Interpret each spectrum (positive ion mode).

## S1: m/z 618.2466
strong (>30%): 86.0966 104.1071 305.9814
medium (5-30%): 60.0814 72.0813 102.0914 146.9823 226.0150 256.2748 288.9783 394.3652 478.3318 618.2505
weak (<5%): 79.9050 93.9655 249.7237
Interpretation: Small ions: 104.1071 C5H14NO+, 102.0914 C5H12NO+, 86.0966 C5H12N+, 72.0813 C4H10N+, 60.0814 C3H10N+. No confident formula. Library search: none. RT = 369 s

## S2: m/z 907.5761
strong (>30%): 62.0605 [C2H8NO+] 86.0964 [C5H12N+] 313.2737 [C19H37O3+]
medium (5-30%): 54.9618 60.0629 70.0655 [C4H8N+] 70.0906 72.0810 [C4H10N+] 84.0446 [C4H6NO+] 84.0809 [C5H10N+] 104.1071 [C5H14NO+] 120.0808 [C8H10N+] 129.1025 138.8936 325.6959 436.2816 [C21H43NO6P+] 885.4025
Interpretation: Tentatively the lipid LPE 16:0 (C21H44NO7P, [2M+H]+). Another ion of the same compound would help confirm this. RT = 369 s

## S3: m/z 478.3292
strong (>30%): 86.0966 [C5H12N+] 163.0157 [C5H8O4P+] 478.3298 [C24H49NO6P+ (precursor)]
medium (5-30%): 57.0704 [C4H9+] 71.0733 71.0859 [C5H11+] 81.0702 [C6H9+] 95.0857 [C7H11+] 125.0000 [C2H6O4P+] 181.0261 [C5H10O5P+] 184.0736 [C5H15NO4P+] 337.2740 [C21H37O3+ loss of C3H12NO3P] 419.2560 [C21H40O6P+ loss of C3H9N]
weak (<5%): 62.0605 69.0702 83.0857 85.1013 [C6H13+] 109.1013
Interpretation: Likely the lipid LPC 16:0 (C24H50NO7P, [M+H-H2O]+). RT = 370 s

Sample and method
Organism or sample type: Mus musculus
Mass spectrometer: Q Exactive
Preparation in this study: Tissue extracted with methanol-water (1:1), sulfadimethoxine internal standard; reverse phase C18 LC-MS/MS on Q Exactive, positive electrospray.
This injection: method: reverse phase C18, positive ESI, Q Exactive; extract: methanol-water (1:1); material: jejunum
Dataset: ABX 3D Mouse Plates 1-16
Keywords: 3DMouse
